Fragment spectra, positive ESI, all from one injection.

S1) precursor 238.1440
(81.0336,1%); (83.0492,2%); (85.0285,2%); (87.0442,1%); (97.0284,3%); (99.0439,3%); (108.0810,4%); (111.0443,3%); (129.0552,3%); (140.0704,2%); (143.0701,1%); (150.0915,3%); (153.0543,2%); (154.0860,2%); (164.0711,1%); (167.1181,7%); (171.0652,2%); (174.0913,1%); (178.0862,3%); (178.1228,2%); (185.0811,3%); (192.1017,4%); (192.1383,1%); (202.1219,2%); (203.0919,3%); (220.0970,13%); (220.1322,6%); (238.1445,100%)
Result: Ion formula C13H20NO3+; adduct and structure open. This ion alone may not settle the call. Eluted at 71 s.
Peak assignments: 238.1445 = C13H20NO3+ precursor | 202.1219 = C13H16NO+ (loss of 2 H2O) | 192.1383 = C12H18NO+ (loss of CH2O2) | 192.1017 = C11H14NO2+ (loss of C2H6O) | 178.1228 = C11H16NO+ (loss of C2H4O2) | 178.0862 = C10H12NO2+ (loss of C3H8O) | 174.0913 = C11H12NO+ (loss of C2H8O2) | 164.0711 = C9H10NO2+ (loss of C4H10O) | 154.0860 = C8H12NO2+ (loss of C5H8O) | 153.0543 = C8H9O3+ (loss of C5H11N) | 150.0915 = C9H12NO+ (loss of C4H8O2) | 143.0701 = C7H11O3+ (loss of C6H9N) | 140.0704 = C7H10NO2+ (loss of C6H10O) | 129.0552 = C6H9O3+ (loss of C7H11N) | 111.0443 = C6H7O2+ (loss of C7H13NO) | 108.0810 = C7H10N+ (loss of C6H10O3) | 99.0439 = C5H7O2+ (loss of C8H13NO) | 97.0284 = C5H5O2+ (loss of C8H15NO) | 87.0442 = C4H7O2+ (loss of C9H13NO) | 85.0285 = C4H5O2+ (loss of C9H15NO) | 83.0492 = C5H7O+ (loss of C8H13NO2) | 81.0336 = C5H5O+ (loss of C8H15NO2)

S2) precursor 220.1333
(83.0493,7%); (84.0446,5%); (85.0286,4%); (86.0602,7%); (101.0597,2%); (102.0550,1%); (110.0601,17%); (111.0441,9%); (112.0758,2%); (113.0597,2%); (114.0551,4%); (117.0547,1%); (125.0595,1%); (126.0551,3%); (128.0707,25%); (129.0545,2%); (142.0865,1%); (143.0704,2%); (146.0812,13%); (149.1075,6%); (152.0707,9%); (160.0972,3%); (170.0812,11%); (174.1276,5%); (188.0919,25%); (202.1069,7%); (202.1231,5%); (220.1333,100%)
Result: C13H18NO2+; most likely C13H17NO2 as [M+H]+. No structure assigned. Eluted at 77 s.
Peak assignments: 220.1333 = C13H18NO2+ precursor | 202.1231 = C13H16NO+ (loss of H2O) | 174.1276 = C12H16N+ (loss of CH2O2) | 152.0707 = C8H10NO2+ (loss of C5H8) | 142.0865 = C7H12NO2+ (loss of C6H6) | 128.0707 = C6H10NO2+ (loss of C7H8) | 126.0551 = C6H8NO2+ (loss of C7H10) | 125.0595 = C7H9O2+ (loss of C6H9N) | 114.0551 = C5H8NO2+ (loss of C8H10) | 113.0597 = C6H9O2+ (loss of C7H9N) | 112.0758 = C6H10NO+ (loss of C7H8O) | 111.0441 = C6H7O2+ (loss of C7H11N) | 110.0601 = C6H8NO+ (loss of C7H10O) | 102.0550 = C4H8NO2+ (loss of C9H10) | 101.0597 = C5H9O2+ (loss of C8H9N) | 86.0602 = C4H8NO+ (loss of C9H10O) | 85.0286 = C4H5O2+ (loss of C9H13N) | 84.0446 = C4H6NO+ (loss of C9H12O) | 83.0493 = C5H7O+ (loss of C8H11NO)

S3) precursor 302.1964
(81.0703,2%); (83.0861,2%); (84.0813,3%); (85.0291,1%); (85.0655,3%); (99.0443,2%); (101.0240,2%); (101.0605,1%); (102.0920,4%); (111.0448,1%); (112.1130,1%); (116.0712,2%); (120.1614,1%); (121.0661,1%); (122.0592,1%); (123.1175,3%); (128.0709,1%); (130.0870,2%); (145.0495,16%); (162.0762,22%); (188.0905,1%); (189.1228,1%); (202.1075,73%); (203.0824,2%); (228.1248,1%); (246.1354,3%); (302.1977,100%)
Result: Likely CC1(C)CC(O)CC(C)(C)N1CCOC(=O)CCC(=O)O (C15H27NO5, [M+H]+). Eluted at 80 s.
Candidates for C15H27NO5 [M+H]+, with the chance of each: CC1(C)CC(O)CC(C)(C)N1CCOC(=O)CCC(=O)O: 73% | something else: 27%
Peak assignments: 302.1977 = C15H28NO5+ precursor | 202.1075 = C9H16NO4+ (loss of C6H12O) | 162.0762 = C6H12NO4+ (loss of C9H16O) | 145.0495 = C6H9O4+ (*CCOC(=O)CCC(=O)O) | 123.1175 = C9H15+ (loss of C6H13NO5) | 102.0920 = C5H12NO+ | 85.0655 = C5H9O+ | 84.0813 = C5H10N+ tetrahydropyridinium (piperidine type)

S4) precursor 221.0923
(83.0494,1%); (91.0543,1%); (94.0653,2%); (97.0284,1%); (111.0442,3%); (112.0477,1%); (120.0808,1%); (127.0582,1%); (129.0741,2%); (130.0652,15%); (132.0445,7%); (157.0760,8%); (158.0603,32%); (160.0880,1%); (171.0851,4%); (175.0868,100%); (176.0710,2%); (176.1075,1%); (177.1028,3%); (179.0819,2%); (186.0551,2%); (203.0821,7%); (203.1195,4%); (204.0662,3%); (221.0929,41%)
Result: Tentatively Oxindolylalanine, NC(CC1C(=O)Nc2ccccc21)C(=O)O (C11H12N2O3, [M+H]+). Likely class: Indoles and derivatives. Eluted at 108 s.
Candidates for C11H12N2O3 [M+H]+, with the chance of each: Oxindolylalanine, NC(CC1C(=O)Nc2ccccc21)C(=O)O: 64% | O=C(O)C1CC2c3ccccc3NOC2N1: 4% | 2-(3-amino-2-oxo-3,4-dihydro-1H-quinolin-4-yl)acetic acid, NC1C(=O)Nc2ccccc2C1CC(=O)O: 4% | O=C(O)C1CC2(O)c3ccccc3NC2N1: 3% | something else: 25%
Peak assignments: 221.0929 = C11H13N2O3+ precursor | 203.0821 = C11H11N2O2+ (loss of H2O) | 175.0868 = C10H11N2O+ (loss of CH2O2) | 158.0603 = C10H8NO+ (loss of CH5NO2) | 157.0760 = C10H9N2+ (loss of CH2O2 + H2O) | 132.0445 = C8H6NO+ (loss of C3H7NO2) | 130.0652 = C9H8N+ (loss of C2H5NO3)

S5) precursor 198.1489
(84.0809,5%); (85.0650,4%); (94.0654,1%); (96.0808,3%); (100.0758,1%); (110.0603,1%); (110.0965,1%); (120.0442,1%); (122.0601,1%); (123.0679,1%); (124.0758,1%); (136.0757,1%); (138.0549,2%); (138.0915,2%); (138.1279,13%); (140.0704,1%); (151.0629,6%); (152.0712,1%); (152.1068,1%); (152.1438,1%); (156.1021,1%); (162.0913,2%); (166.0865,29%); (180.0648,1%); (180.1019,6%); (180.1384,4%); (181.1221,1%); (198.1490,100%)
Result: Ion formula C11H20NO2+; adduct and structure open. Eluted at 113 s.

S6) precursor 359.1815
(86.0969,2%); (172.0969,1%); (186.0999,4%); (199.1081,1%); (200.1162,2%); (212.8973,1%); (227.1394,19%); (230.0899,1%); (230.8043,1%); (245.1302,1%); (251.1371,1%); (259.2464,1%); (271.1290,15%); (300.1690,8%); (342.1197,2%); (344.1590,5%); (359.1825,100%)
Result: C16H27N2O7+; most likely C16H26N2O7 as [M+H]+. No structure assigned. Eluted at 114 s.
Peak assignments: 359.1825 = C16H27N2O7+ precursor | 344.1590 = C15H24N2O7+• | 300.1690 = C14H24N2O5+• | 271.1290 = C12H19N2O5+ (loss of C4H8O2) | 227.1394 = C11H19N2O3+ (loss of C5H8O4) | 199.1081 = C9H15N2O3+ (loss of C7H12O4) | 172.0969 = C8H14NO3+ (loss of C8H13NO4) | 86.0969 = C5H12N+

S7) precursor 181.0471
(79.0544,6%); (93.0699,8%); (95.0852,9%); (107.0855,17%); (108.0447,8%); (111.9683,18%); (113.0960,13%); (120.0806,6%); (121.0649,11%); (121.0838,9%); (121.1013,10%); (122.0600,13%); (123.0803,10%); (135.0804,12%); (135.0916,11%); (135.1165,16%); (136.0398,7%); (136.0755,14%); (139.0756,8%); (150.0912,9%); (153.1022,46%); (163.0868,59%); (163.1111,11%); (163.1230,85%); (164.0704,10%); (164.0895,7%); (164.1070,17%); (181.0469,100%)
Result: Ion formula C7H10NaO4+; adduct and structure open. This ion alone may not settle the call. Eluted at 129 s.

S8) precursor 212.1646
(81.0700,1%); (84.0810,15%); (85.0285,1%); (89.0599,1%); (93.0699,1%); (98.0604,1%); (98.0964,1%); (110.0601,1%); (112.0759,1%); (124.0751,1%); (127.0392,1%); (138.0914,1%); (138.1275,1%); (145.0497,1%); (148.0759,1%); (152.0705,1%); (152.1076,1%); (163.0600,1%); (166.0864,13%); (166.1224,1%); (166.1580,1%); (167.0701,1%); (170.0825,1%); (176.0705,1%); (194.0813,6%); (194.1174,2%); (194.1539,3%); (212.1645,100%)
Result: C12H22NO2+; most likely C12H21NO2 as [M+H]+. No structure assigned. Eluted at 165 s.

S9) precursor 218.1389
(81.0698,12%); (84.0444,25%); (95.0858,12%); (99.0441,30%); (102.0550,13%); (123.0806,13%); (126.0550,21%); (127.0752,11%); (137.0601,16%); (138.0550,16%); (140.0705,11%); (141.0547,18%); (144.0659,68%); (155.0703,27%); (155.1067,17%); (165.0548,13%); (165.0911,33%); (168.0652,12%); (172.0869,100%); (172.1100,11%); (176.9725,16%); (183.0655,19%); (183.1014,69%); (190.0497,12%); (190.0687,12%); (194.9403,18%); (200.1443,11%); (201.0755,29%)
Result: Tentative composition C10H20NO4+. Eluted at 167 s.
Peak assignments: 183.1014 = C10H15O3+ (loss of H2O + NH3) | 165.0911 = C10H13O2+ (loss of 2 H2O + NH3) | 155.1067 = C9H15O2+ (loss of CH5NO2) | 155.0703 = C8H11O3+ (loss of C2H9NO) | 144.0659 = C6H10NO3+ (loss of C4H10O) | 141.0547 = C7H9O3+ (loss of C3H11NO) | 140.0705 = C7H10NO2+ (loss of C3H10O2) | 138.0550 = C7H8NO2+ (loss of C3H12O2) | 137.0601 = C8H9O2+ (loss of C2H11NO2) | 127.0752 = C7H11O2+ (loss of C3H9NO2) | 123.0806 = C8H11O+ (loss of C2H9NO3) | 102.0550 = C4H8NO2+ (loss of C6H12O2) | 99.0441 = C5H7O2+ (loss of C5H13NO2) | 95.0858 = C7H11+ (loss of C3H9NO4) | 84.0444 = C4H6NO+ (loss of C6H14O3) | 81.0698 = C6H9+ (loss of C4H11NO4)

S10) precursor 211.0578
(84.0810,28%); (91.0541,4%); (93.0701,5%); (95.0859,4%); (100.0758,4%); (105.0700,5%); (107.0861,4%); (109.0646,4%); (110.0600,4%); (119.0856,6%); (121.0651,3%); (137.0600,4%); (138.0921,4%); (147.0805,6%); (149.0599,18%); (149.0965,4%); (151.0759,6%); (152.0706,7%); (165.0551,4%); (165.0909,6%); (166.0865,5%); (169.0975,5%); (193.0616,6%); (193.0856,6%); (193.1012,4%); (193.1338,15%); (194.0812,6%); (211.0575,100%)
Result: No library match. Formula: undetermined. By mass alone: 109.0646 C7H9O+. Eluted at 171 s.

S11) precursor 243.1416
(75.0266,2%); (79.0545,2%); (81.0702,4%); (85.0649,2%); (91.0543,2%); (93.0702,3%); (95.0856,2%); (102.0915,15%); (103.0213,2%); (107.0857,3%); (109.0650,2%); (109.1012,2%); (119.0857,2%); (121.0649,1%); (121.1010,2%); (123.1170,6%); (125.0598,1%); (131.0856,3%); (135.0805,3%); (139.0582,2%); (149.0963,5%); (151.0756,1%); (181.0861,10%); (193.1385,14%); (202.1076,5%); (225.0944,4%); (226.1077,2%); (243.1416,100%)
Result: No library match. Formula: undetermined. By mass alone: 125.0598 C7H9O2+, 123.1170 C9H15+, 109.1012 C8H13+, 109.0650 C7H9O+, 107.0857 C8H11+, 102.0915 C5H12NO+, 95.0856 C7H11+, 93.0702 C7H9+, 85.0649 C5H9O+, 81.0702 C6H9+, 79.0545 C6H7+. Eluted at 182 s.

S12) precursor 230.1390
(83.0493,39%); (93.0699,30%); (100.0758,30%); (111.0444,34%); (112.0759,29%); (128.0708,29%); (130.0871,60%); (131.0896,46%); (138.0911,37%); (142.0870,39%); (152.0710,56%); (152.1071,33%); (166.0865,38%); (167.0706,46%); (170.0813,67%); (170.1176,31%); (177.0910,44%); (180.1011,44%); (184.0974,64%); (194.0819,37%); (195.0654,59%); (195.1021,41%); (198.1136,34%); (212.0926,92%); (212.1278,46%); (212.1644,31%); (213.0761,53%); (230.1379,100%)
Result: Tentative composition C11H20NO4+. Eluted at 184 s.
Peak assignments: 230.1379 = C11H20NO4+ precursor | 212.1278 = C11H18NO3+ (loss of H2O) | 198.1136 = C10H16NO3+ (loss of CH4O) | 195.1021 = C11H15O3+ (loss of H2O + NH3) | 184.0974 = C9H14NO3+ (loss of C2H6O) | 180.1011 = C10H14NO2+ (loss of CH6O2) | 177.0910 = C11H13O2+ (loss of 2 H2O + NH3) | 170.1176 = C9H16NO2+ (loss of C2H4O2) | 170.0813 = C8H12NO3+ (loss of C3H8O) | 167.0706 = C9H11O3+ (loss of C2H9NO) | 166.0865 = C9H12NO2+ (loss of C2H8O2) | 152.1071 = C9H14NO+ (loss of C2H6O3) | 152.0710 = C8H10NO2+ (loss of C3H10O2) | 142.0870 = C7H12NO2+ (loss of C4H8O2) | 138.0911 = C8H12NO+ (loss of C3H8O3) | 130.0871 = C6H12NO2+ (loss of C5H8O2) | 128.0708 = C6H10NO2+ (loss of C5H10O2) | 112.0759 = C6H10NO+ (loss of C5H10O3) | 111.0444 = C6H7O2+ (loss of C5H13NO2) | 100.0758 = C5H10NO+ (loss of C6H10O3) | 93.0699 = C7H9+ (loss of C4H11NO4) | 83.0493 = C5H7O+ (loss of C6H13NO3)

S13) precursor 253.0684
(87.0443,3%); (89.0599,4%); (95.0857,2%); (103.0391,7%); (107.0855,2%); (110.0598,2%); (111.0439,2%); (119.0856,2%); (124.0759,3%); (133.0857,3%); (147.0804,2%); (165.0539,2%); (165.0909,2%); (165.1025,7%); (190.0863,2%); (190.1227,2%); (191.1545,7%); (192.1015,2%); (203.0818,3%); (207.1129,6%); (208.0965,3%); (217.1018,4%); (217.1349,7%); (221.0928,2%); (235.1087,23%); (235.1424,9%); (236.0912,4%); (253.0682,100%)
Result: Ion formula C10H14NaO6+; adduct and structure open. This ion alone may not settle the call. Eluted at 188 s.

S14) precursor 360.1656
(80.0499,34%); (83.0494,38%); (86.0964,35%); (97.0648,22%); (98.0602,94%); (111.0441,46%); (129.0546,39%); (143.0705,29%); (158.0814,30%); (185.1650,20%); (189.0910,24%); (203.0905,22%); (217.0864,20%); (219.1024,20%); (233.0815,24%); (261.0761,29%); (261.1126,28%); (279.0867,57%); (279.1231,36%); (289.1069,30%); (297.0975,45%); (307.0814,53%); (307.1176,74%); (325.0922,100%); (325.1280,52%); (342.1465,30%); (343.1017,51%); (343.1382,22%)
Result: Tentative composition C16H26NO8+. Eluted at 193 s.
Peak assignments: 343.1382 = C16H23O8+ (loss of NH3) | 325.1280 = C16H21O7+ (loss of H2O + NH3) | 307.1176 = C16H19O6+ (loss of 2 H2O + NH3) | 297.0975 = C14H17O7+ (loss of C2H9NO) | 289.1069 = C16H17O5+ (loss of H9NO3) | 279.1231 = C15H19O5+ (loss of CH7NO3) | 279.0867 = C14H15O6+ (loss of C2H11NO2) | 261.1126 = C15H17O4+ (loss of CH9NO4) | 261.0761 = C14H13O5+ (loss of C2H13NO3) | 233.0815 = C13H13O4+ (loss of C3H13NO4) | 219.1024 = C13H15O3+ (loss of C3H11NO5) | 217.0864 = C13H13O3+ (loss of C3H13NO5) | 189.0910 = C12H13O2+ (loss of C4H13NO6) | 158.0814 = C7H12NO3+ | 143.0705 = C7H11O3+ | 129.0546 = C6H9O3+ | 111.0441 = C6H7O2+ | 97.0648 = C6H9O+ | 83.0494 = C5H7O+

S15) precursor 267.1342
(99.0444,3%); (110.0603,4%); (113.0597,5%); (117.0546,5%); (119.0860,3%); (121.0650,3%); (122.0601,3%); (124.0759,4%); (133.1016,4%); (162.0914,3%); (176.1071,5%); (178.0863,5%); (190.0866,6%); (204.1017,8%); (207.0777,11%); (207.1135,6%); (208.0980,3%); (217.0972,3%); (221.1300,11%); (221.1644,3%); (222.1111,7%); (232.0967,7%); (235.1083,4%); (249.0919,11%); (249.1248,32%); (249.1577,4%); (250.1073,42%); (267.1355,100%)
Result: C13H19N2O4+; most likely C13H18N2O4 as [M+H]+. No structure assigned. Eluted at 197 s.
Peak assignments: 267.1355 = C13H19N2O4+ precursor | 250.1073 = C13H16NO4+ (loss of NH3) | 235.1083 = C12H15N2O3+ (loss of CH4O) | 232.0967 = C13H14NO3+ (loss of H2O + NH3) | 217.0972 = C12H13N2O2+ (loss of CH6O2) | 208.0980 = C11H14NO3+ (loss of C2H5NO) | 207.1135 = C11H15N2O2+ (loss of C2H4O2) | 204.1017 = C12H14NO2+ (loss of CH5NO2) | 190.0866 = C11H12NO2+ (loss of C2H7NO2) | 178.0863 = C10H12NO2+ (loss of C3H7NO2) | 176.1071 = C11H14NO+ (loss of C2H5NO3) | 162.0914 = C10H12NO+ (loss of C3H7NO3) | 133.1016 = C10H13+ (loss of C3H6N2O4) | 124.0759 = C7H10NO+ (loss of C6H9NO3) | 122.0601 = C7H8NO+ (loss of C6H11NO3) | 121.0650 = C8H9O+ (loss of C5H10N2O3) | 119.0860 = C9H11+ (loss of C4H8N2O4) | 117.0546 = C5H9O3+ (loss of C8H10N2O) | 113.0597 = C6H9O2+ (loss of C7H10N2O2) | 110.0603 = C6H8NO+ (loss of C7H11NO3) | 99.0444 = C5H7O2+ (loss of C8H12N2O2)

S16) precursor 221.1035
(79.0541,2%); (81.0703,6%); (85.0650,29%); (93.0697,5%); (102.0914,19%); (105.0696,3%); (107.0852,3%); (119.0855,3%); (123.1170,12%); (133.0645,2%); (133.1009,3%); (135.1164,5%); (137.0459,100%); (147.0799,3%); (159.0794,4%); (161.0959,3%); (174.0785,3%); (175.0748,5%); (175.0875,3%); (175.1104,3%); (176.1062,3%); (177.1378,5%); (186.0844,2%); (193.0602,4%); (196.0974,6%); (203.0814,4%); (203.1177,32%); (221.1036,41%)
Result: Tentative composition C10H13N4O2+. The call may need more than this one scan. Eluted at 199 s.
Peak assignments: 221.1036 = C10H13N4O2+ precursor | 137.0459 = C5H5N4O+ (loss of C5H8O) | 93.0697 = C7H9+ (loss of C3H4N4O2) | 85.0650 = C5H9O+ (loss of C5H4N4O) | 81.0703 = C6H9+ (loss of C4H4N4O2)

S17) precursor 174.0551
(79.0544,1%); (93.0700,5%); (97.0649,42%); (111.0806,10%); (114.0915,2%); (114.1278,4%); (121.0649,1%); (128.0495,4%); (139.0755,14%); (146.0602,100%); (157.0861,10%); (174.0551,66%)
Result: [M+H]+ of C10H7NO2; a weak lead is 2-quinolinecarboxylic acid, O=C(O)c1ccc2ccccc2n1 or something close to it. Eluted at 202 s.
Candidates for C10H7NO2 [M+H]+, with the chance of each: 2-quinolinecarboxylic acid, O=C(O)c1ccc2ccccc2n1: 45% | something else: 55%
Peak assignments: 174.0551 = C10H8NO2+ precursor | 146.0602 = C9H8NO+ (loss of CO) | 128.0495 = C9H6N+ (loss of CH2O2)

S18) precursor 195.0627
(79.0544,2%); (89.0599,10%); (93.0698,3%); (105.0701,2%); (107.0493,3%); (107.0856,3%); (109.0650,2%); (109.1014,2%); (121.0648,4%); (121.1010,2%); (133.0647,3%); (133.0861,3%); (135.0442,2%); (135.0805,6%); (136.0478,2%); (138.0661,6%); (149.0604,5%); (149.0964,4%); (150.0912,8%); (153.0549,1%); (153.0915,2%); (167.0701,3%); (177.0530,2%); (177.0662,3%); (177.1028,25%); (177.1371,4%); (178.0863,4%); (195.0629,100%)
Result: Tentative composition C8H12NaO4+. This scan alone may not settle the call. Eluted at 206 s.

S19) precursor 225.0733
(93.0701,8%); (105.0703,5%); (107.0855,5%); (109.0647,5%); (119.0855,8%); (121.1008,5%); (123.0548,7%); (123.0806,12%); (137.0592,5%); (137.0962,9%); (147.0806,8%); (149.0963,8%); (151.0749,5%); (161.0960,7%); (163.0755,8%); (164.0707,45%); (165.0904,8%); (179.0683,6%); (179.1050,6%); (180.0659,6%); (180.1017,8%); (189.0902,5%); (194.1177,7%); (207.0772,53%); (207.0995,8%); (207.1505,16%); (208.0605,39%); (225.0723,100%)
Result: Ion formula C9H14NaO5+; adduct and structure open. This ion alone may not settle the call. Eluted at 227 s.

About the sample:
Source given for the study: environmental samples
Preparation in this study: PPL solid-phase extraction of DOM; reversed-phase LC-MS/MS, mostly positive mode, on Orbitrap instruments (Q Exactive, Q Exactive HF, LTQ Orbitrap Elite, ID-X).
Method: laboratory 1
Extract: PPL solid-phase extraction
Material: algae extract 45% in marine DOM
Title: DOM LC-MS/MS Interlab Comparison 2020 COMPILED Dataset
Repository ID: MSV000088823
